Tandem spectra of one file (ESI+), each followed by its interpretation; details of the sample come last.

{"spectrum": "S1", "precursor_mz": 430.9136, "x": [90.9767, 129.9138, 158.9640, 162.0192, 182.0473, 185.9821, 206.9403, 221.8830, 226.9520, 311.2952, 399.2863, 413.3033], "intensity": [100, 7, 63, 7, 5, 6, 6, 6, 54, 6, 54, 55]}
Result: Probably not a sample metabolite as such: salt cluster ion, C6H6O12Na7+. Retention time: 512 s.

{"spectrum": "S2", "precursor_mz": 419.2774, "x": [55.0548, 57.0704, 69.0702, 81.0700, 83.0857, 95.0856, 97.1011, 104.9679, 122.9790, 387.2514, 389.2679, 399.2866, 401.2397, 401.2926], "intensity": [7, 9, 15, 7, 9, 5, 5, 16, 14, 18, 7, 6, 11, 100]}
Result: Neutral losses: CH4O to 387.2514. By mass alone: 97.1011 C7H13+, 95.0856 C7H11+, 83.0857 C6H11+, 81.0700 C6H9+, 69.0702 C5H9+, 57.0704 C4H9+, 55.0548 C4H7+. Retention time: 502 s.

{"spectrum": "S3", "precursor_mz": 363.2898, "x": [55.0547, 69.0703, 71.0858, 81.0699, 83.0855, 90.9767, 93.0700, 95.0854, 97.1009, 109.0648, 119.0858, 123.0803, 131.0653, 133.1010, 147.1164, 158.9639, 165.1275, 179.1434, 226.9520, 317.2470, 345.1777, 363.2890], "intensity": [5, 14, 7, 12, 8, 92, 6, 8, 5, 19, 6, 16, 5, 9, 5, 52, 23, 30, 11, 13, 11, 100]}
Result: Ion formula C23H39O3+; adduct and structure open. This scan alone may not settle the call. Retention time: 524 s.

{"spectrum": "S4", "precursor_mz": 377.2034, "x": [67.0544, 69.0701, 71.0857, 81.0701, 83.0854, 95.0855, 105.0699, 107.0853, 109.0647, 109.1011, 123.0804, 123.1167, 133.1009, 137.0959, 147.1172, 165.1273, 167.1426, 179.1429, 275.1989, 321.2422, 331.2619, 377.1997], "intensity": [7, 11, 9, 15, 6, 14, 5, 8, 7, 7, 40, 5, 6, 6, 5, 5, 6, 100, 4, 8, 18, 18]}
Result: By mass alone: 123.0804 C8H11O+, 109.1011 C8H13+, 109.0647 C7H9O+, 107.0853 C8H11+, 95.0855 C7H11+, 81.0701 C6H9+, 71.0857 C5H11+, 69.0701 C5H9+. Retention time: 528 s.

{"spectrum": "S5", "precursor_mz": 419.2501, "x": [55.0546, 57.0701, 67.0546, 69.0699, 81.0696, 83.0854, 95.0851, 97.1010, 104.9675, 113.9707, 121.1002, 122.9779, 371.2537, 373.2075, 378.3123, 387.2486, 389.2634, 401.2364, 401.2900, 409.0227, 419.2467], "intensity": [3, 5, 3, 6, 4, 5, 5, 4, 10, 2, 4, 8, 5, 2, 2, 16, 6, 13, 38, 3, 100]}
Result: By mass alone: 97.1010 C7H13+, 95.0851 C7H11+, 83.0854 C6H11+, 81.0696 C6H9+, 69.0699 C5H9+, 67.0546 C5H7+, 57.0701 C4H9+, 55.0546 C4H7+. Retention time: 503 s.

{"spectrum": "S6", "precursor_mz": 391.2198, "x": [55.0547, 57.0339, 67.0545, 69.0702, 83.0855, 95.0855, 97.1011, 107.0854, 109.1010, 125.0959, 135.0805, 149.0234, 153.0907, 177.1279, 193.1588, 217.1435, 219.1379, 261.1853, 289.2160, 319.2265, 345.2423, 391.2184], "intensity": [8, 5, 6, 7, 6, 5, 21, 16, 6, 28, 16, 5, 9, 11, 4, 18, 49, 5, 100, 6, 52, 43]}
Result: By mass alone: 135.0805 C9H11O+, 125.0959 C8H13O+, 107.0854 C8H11+, 97.1011 C7H13+, 83.0855 C6H11+, 69.0702 C5H9+, 67.0545 C5H7+, 55.0547 C4H7+. Retention time: 508 s.

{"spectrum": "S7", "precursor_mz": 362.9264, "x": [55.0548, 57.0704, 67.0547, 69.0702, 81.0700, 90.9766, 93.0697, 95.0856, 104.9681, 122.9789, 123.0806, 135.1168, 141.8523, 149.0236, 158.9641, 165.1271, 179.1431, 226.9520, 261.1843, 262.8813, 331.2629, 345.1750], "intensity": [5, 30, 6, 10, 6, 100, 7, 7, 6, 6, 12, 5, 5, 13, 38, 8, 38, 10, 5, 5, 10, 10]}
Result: Likely inorganic or metal-containing ion. Retention time: 516 s.

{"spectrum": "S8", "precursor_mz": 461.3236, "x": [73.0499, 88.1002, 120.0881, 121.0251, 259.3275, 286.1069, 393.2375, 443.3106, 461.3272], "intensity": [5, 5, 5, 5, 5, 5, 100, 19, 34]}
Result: Ion formula probably C26H46NaO5+. This scan alone may not settle the call. Much of the strong signal is not assigned to this ion. Retention time: 509 s.

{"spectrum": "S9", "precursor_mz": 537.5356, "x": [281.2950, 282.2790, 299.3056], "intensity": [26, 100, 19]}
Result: Main product ions: 299.3056 C18H39N2O+, 282.2790 C18H36NO+, 281.2950 C18H37N2+. Likely N-[2-(hexadecanoylamino)ethyl]hexadecanamide, CCCCCCCCCCCCCCCC(=O)NCCNC(=O)CCCCCCCCCCCCCCC or a close isomer (C34H68N2O2, [M+H]+). Class: Fatty Acyls. Retention time: 515 s.
Candidates for C34H68N2O2 [M+H]+, with the chance of each: N-[2-(hexadecanoylamino)ethyl]hexadecanamide, CCCCCCCCCCCCCCCC(=O)NCCNC(=O)CCCCCCCCCCCCCCC (0.72) | 2-hexyl-N-[2-(2-hexyldecanoylamino)ethyl]decanamide, CCCCCCCCC(CCCCCC)C(=O)NCCNC(=O)C(CCCCCC)CCCCCCCC (0.04) | other (0.24)

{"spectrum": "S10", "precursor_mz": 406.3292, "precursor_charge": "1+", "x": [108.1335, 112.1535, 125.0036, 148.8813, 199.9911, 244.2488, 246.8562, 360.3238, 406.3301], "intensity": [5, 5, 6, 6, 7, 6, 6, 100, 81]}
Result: Likely formula C23H45NO3 ([M+Na]+, ion C23H45NNaO3+). Retention time: 507 s.
Candidates for C23H45NO3 [M+Na]+, with the chance of each: Serinolamide A, CCCCCCCCCCCCCC=CCCC(=O)N(C)C(CO)COC (0.18) | 11-(dodecanoylamino)undecanoic acid, CCCCCCCCCCCC(=O)NCCCCCCCCCCC(=O)O (0.03) | other (0.79)

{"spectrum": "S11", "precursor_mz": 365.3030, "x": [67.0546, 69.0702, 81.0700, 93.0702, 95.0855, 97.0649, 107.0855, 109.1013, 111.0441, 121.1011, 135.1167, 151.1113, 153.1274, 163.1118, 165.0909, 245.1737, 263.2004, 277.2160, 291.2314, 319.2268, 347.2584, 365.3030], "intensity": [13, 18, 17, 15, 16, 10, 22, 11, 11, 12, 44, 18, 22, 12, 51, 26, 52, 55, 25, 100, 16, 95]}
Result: Ion formula probably C21H42NaO3+. This ion alone may not settle the call. Retention time: 502 s.

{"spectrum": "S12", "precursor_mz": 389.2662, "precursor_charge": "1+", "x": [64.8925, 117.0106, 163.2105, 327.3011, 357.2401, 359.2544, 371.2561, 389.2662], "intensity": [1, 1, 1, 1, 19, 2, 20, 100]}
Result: Fragment formulas: 371.2561 C22H36NaO3+, 359.2544 C21H36NaO3+, 357.2401 C21H34NaO3+. Ion formula probably C22H38NaO4+. Retention time: 509 s.

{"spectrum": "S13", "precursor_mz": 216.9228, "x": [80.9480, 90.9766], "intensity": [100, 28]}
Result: Probably not a sample metabolite as such: salt cluster ion, C2H2O4ClNa4+. This scan alone may not settle the call. Retention time: 519 s.

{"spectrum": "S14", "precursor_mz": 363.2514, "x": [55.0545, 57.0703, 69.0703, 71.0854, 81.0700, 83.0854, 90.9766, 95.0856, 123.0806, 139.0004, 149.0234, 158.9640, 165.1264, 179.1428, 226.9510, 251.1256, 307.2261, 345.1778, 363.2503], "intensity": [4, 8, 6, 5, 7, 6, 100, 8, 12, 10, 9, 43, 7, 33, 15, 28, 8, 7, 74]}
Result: Peaks explained: 251.1256 C12H20NaO4+, 179.1428 C12H19O+, 139.0004 C4H4NaO4+, 123.0806 C8H11O+. Ion formula C20H36NaO4+; adduct and structure open. Retention time: 521 s.

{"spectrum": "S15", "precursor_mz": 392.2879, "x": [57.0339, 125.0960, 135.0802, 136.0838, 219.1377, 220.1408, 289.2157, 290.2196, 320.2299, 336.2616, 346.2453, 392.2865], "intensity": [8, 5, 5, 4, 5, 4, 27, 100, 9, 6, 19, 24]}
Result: Neutral losses: C2H6O to 346.2453. By mass alone: 135.0802 C9H11O+, 125.0960 C8H13O+, 57.0339 C3H5O+. Retention time: 507 s.

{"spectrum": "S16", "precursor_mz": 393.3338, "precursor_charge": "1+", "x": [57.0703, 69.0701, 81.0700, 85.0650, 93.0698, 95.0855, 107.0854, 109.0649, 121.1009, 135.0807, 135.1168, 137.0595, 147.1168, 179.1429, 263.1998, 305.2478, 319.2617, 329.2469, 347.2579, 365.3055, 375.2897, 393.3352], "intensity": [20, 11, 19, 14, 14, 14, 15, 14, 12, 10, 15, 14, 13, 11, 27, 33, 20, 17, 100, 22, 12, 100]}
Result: By mass alone: 135.1168 C10H15+, 109.0649 C7H9O+, 107.0854 C8H11+, 95.0855 C7H11+, 93.0698 C7H9+, 85.0650 C5H9O+, 81.0700 C6H9+, 57.0703 C4H9+. Retention time: 531 s.

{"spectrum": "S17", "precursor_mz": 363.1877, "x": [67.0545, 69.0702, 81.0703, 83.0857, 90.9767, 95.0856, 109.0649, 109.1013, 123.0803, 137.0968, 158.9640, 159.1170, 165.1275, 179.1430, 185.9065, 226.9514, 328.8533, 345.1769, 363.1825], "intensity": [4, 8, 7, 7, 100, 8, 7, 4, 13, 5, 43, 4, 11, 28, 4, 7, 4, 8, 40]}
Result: By mass alone: 165.1275 C11H17O+, 123.0803 C8H11O+, 109.0649 C7H9O+, 95.0856 C7H11+, 83.0857 C6H11+, 81.0703 C6H9+, 69.0702 C5H9+. Retention time: 526 s.

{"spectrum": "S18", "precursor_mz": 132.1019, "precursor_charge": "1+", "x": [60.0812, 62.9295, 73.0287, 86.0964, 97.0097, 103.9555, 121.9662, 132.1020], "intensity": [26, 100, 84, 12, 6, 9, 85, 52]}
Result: Main product ions: 86.0964 C5H12N+, 73.0287 C3H5O2+, 60.0812 C3H10N+. Likely formula C6H14NO2 ([M]+, ion C6H14NO2+). Much of the strong signal is not assigned to this ion. Retention time: 526 s.

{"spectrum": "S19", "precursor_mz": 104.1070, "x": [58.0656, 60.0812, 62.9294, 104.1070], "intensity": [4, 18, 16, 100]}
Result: Fragments: 60.0812 C3H10N+, 58.0656 C3H8N+. [M]+ of C5H14NO; best candidate, uncertain: Choline, C[N+](C)(C)CCO. Class: Organonitrogen compounds. Retention time: 514 s.
Candidates for C5H14NO [M]+, with the chance of each: Choline, C[N+](C)(C)CCO (0.62) | other (0.38)

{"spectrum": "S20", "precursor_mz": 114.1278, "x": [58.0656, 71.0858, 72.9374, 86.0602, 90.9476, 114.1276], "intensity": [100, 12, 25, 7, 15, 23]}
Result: Ion formula probably C7H16N+. Possibly formed in the source. Retention time: 528 s.

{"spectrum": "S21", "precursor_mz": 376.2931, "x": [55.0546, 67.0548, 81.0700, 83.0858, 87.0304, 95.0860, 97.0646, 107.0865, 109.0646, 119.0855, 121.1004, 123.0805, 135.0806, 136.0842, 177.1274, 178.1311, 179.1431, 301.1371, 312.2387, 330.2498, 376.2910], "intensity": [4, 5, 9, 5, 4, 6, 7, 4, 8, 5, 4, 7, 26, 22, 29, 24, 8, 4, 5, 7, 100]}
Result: By mass alone: 135.0806 C9H11O+, 123.0805 C8H11O+, 109.0646 C7H9O+, 97.0646 C6H9O+, 95.0860 C7H11+, 83.0858 C6H11+, 81.0700 C6H9+, 67.0548 C5H7+. Retention time: 523 s.

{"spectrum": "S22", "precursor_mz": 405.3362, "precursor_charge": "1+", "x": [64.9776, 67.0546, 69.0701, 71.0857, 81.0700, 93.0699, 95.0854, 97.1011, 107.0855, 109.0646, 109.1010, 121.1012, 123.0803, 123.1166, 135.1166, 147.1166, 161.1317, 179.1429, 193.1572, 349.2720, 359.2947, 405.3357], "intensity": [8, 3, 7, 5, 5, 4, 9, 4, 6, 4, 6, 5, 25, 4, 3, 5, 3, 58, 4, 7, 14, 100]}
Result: Peaks explained: 359.2947 C24H39O2+, 179.1429 C12H19O+, 123.0803 C8H11O+, 95.0854 C7H11+. Likely formula C26H44O3 ([M+H]+, ion C26H45O3+). Retention time: 531 s.
Candidates for C26H44O3 [M+H]+, with the chance of each: CCCCCc1oc(C=CCCCCCCCCCCCCC(=O)O)c(C)c1C (in silico) (0.20) | other (0.80)

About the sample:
Source given for the study: environmental samples
MS platform: Q Exactive
Study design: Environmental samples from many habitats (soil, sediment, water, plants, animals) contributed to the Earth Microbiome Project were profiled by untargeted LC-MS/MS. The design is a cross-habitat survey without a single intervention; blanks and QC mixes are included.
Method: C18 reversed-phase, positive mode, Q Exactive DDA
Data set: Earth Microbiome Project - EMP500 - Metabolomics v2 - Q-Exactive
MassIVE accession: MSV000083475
